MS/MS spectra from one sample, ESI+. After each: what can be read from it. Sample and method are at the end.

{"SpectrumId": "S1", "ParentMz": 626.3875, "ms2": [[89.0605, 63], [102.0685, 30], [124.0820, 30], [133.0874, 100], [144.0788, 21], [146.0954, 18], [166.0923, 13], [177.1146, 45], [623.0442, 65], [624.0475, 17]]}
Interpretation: Small ions: 146.0954 C10H12N+, 89.0605 C4H9O2+. Often a marker: 89.0605 (polyethylene glycol unit); isomers are possible. RT 314 s.

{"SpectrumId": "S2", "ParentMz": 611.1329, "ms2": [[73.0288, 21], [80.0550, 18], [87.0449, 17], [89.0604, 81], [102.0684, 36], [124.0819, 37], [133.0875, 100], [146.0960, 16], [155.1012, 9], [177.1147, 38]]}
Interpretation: Small ions: 89.0604 C4H9O2+, 87.0449 C4H7O2+, 73.0288 C3H5O2+. Often a marker: 89.0604 (polyethylene glycol unit); isomers are possible. RT 313 s.

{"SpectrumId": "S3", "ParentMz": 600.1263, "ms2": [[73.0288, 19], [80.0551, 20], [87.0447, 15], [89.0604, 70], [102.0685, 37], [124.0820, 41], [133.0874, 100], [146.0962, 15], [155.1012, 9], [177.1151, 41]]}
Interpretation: Small ions: 89.0604 C4H9O2+, 87.0447 C4H7O2+, 73.0288 C3H5O2+. Often a marker: 89.0604 (polyethylene glycol unit); isomers are possible. RT 313 s.

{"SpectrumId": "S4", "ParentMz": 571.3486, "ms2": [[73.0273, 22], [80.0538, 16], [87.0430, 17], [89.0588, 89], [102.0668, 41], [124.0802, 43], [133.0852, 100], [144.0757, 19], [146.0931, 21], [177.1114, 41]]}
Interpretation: Small ions: 89.0588 C4H9O2+, 87.0430 C4H7O2+, 73.0273 C3H5O2+. Often a marker: 89.0588 (polyethylene glycol unit); isomers are possible. RT 311 s.

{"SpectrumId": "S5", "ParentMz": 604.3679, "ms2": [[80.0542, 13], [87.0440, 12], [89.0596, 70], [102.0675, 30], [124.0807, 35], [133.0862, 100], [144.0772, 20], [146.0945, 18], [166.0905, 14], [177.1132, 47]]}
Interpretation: Small ions: 89.0596 C4H9O2+, 87.0440 C4H7O2+. Often a marker: 89.0596 (polyethylene glycol unit); isomers are possible. RT 313 s.

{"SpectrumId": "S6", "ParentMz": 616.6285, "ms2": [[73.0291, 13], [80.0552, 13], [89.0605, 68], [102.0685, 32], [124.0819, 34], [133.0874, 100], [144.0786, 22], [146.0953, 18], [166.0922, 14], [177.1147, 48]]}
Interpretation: Small ions: 146.0953 C10H12N+, 89.0605 C4H9O2+, 73.0291 C3H5O2+. Often a marker: 89.0605 (polyethylene glycol unit); isomers are possible. RT 314 s.

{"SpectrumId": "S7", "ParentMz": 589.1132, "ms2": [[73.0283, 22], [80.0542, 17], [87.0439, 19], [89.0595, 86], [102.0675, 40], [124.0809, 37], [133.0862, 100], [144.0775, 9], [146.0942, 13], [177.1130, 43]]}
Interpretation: Small ions: 89.0595 C4H9O2+, 87.0439 C4H7O2+, 73.0283 C3H5O2+. Often a marker: 89.0595 (polyethylene glycol unit); isomers are possible. RT 312 s.

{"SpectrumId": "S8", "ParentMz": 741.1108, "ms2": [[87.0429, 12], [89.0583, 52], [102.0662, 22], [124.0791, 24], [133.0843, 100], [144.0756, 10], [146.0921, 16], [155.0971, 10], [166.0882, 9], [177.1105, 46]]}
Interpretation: Small ions: 89.0583 C4H9O2+, 87.0429 C4H7O2+. Often a marker: 89.0583 (polyethylene glycol unit); isomers are possible. RT 309 s.

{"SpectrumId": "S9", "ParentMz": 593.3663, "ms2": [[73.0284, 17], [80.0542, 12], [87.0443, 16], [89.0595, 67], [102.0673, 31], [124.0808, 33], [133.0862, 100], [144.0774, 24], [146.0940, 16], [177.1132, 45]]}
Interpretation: Small ions: 89.0595 C4H9O2+, 87.0443 C4H7O2+, 73.0284 C3H5O2+. Often a marker: 89.0595 (polyethylene glycol unit); isomers are possible. RT 312 s.

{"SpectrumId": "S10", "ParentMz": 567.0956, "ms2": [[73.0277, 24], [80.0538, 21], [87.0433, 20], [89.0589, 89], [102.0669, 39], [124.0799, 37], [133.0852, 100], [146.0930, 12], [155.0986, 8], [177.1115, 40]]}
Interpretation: Small ions: 89.0589 C4H9O2+, 87.0433 C4H7O2+, 73.0277 C3H5O2+. Often a marker: 89.0589 (polyethylene glycol unit); isomers are possible. RT 310 s.

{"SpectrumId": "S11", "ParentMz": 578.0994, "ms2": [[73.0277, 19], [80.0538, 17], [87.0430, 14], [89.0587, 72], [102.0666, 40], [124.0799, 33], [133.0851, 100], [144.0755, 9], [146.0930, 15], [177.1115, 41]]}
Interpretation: Small ions: 89.0587 C4H9O2+, 87.0430 C4H7O2+, 73.0277 C3H5O2+. Often a marker: 89.0587 (polyethylene glycol unit); isomers are possible. RT 310 s.

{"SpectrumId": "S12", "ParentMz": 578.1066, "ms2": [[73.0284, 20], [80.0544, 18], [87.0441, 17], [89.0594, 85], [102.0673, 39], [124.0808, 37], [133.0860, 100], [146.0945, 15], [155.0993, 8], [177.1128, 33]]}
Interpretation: Small ions: 89.0594 C4H9O2+, 87.0441 C4H7O2+, 73.0284 C3H5O2+. Often a marker: 89.0594 (polyethylene glycol unit); isomers are possible. RT 312 s.

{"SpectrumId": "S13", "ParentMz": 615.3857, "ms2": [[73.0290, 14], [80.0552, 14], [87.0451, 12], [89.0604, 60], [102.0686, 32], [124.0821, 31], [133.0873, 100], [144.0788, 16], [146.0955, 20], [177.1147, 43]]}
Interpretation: Small ions: 89.0604 C4H9O2+, 73.0290 C3H5O2+. Often a marker: 89.0604 (polyethylene glycol unit); isomers are possible. RT 314 s.

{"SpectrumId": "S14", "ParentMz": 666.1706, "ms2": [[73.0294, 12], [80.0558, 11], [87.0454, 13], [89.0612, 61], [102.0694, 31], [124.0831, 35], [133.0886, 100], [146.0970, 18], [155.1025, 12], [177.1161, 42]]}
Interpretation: Small ions: 73.0294 C3H5O2+. RT 317 s.

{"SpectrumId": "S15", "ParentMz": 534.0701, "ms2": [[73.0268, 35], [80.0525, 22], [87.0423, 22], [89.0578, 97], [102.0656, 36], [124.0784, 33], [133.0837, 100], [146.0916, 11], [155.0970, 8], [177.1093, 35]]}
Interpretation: Small ions: 89.0578 C4H9O2+, 87.0423 C4H7O2+, 73.0268 C3H5O2+. Often a marker: 89.0578 (polyethylene glycol unit); isomers are possible. RT 307 s.

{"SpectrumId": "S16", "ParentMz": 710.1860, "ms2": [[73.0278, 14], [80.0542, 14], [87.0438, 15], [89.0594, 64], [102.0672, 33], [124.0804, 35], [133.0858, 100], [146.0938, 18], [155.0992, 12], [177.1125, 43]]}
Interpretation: Small ions: 89.0594 C4H9O2+, 87.0438 C4H7O2+, 73.0278 C3H5O2+. Often a marker: 89.0594 (polyethylene glycol unit); isomers are possible. RT 320 s.

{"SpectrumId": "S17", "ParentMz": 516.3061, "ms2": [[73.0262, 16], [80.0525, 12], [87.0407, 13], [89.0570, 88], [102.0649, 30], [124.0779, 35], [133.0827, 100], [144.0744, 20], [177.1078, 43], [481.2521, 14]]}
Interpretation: Small ions: 89.0570 C4H9O2+, 73.0262 C3H5O2+. Often a marker: 89.0570 (polyethylene glycol unit); isomers are possible. RT 306 s.

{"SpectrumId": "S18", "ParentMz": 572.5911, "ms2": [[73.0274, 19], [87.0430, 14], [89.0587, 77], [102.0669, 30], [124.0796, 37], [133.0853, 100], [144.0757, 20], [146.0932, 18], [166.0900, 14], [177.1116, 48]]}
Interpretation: Small ions: 89.0587 C4H9O2+, 87.0430 C4H7O2+, 73.0274 C3H5O2+. Often a marker: 89.0587 (polyethylene glycol unit); isomers are possible. RT 310 s.

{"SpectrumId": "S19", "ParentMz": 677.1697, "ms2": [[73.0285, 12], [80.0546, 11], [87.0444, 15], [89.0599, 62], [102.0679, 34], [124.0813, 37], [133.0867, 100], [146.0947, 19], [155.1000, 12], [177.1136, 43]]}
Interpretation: Small ions: 89.0599 C4H9O2+, 87.0444 C4H7O2+, 73.0285 C3H5O2+. Often a marker: 89.0599 (polyethylene glycol unit); isomers are possible. RT 318 s.

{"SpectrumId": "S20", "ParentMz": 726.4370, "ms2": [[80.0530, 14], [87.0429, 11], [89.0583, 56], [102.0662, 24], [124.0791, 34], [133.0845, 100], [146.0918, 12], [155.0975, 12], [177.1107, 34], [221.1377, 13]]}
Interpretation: Small ions: 89.0583 C4H9O2+, 87.0429 C4H7O2+. Often a marker: 89.0583 (polyethylene glycol unit); isomers are possible. RT 309 s.

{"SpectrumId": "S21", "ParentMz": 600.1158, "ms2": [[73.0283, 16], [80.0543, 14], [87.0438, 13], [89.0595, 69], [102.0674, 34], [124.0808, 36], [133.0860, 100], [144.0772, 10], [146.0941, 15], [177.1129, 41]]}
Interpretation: Small ions: 89.0595 C4H9O2+, 87.0438 C4H7O2+, 73.0283 C3H5O2+. Often a marker: 89.0595 (polyethylene glycol unit); isomers are possible. RT 312 s.

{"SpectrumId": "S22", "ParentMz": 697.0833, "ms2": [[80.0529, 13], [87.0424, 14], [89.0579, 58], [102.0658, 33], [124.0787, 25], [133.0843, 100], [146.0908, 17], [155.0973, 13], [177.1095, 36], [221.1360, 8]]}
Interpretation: Small ions: 89.0579 C4H9O2+, 87.0424 C4H7O2+. Often a marker: 89.0579 (polyethylene glycol unit); isomers are possible. RT 308 s.

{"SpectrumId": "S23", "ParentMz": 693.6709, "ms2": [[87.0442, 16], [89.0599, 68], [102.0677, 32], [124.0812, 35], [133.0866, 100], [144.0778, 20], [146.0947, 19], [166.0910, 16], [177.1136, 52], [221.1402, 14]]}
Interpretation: Small ions: 89.0599 C4H9O2+, 87.0442 C4H7O2+. Often a marker: 89.0599 (polyethylene glycol unit); isomers are possible. RT 319 s.

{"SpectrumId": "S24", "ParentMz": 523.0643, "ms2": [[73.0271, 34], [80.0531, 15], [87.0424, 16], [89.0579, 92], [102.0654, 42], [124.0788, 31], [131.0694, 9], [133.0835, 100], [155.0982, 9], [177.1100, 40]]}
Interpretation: Small ions: 89.0579 C4H9O2+, 87.0424 C4H7O2+, 73.0271 C3H5O2+. Often a marker: 89.0579 (polyethylene glycol unit); isomers are possible. RT 307 s.

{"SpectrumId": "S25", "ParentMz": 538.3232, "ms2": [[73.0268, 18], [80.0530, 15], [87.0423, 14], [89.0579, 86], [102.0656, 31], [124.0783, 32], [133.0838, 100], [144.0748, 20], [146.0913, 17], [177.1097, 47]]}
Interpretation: Small ions: 89.0579 C4H9O2+, 87.0423 C4H7O2+, 73.0268 C3H5O2+. Often a marker: 89.0579 (polyethylene glycol unit); isomers are possible. RT 307 s.

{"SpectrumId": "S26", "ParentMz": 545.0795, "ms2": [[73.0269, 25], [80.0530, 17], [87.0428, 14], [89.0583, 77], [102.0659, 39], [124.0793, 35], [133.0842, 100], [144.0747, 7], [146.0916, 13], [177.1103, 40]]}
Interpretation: Small ions: 89.0583 C4H9O2+, 87.0428 C4H7O2+, 73.0269 C3H5O2+. Often a marker: 89.0583 (polyethylene glycol unit); isomers are possible. RT 309 s.

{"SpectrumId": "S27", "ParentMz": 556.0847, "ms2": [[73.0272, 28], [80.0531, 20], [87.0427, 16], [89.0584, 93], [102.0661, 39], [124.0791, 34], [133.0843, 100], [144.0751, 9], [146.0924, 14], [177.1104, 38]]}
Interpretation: Small ions: 89.0584 C4H9O2+, 87.0427 C4H7O2+, 73.0272 C3H5O2+. Often a marker: 89.0584 (polyethylene glycol unit); isomers are possible. RT 308 s.

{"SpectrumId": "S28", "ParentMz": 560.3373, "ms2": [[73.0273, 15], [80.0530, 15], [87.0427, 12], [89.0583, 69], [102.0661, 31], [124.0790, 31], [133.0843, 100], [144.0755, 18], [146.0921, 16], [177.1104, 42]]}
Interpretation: Small ions: 89.0583 C4H9O2+, 87.0427 C4H7O2+, 73.0273 C3H5O2+. Often a marker: 89.0583 (polyethylene glycol unit); isomers are possible. RT 309 s.

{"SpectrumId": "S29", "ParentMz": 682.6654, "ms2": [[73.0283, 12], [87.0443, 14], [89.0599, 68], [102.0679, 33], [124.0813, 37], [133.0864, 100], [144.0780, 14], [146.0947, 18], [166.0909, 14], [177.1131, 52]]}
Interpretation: Small ions: 89.0599 C4H9O2+, 87.0443 C4H7O2+, 73.0283 C3H5O2+. Often a marker: 89.0599 (polyethylene glycol unit); isomers are possible. RT 319 s.

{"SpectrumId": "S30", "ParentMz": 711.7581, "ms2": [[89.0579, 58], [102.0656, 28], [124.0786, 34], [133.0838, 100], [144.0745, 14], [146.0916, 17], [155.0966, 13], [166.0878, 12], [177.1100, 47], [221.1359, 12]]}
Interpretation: Small ions: 89.0579 C4H9O2+. Often a marker: 89.0579 (polyethylene glycol unit); isomers are possible. RT 307 s.

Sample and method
Study organism: Homo sapiens
Acquired on: maXis
Extract: ethanol
Method: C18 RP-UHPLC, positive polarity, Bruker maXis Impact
Data set: CIAO C18-LC-MS/MS Positive Polarity
